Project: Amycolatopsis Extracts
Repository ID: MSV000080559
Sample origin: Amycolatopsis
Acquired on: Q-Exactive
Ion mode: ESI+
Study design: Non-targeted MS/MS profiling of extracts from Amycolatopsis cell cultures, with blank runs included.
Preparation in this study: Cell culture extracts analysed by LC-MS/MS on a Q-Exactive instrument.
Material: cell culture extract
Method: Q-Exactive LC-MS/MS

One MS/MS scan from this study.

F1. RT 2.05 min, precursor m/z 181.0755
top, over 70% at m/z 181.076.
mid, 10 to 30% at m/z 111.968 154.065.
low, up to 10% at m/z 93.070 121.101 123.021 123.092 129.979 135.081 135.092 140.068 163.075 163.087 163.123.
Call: Mass differences fit HCN to 154.065. Fragments with one fitting formula: 135.081 C9H11O+.
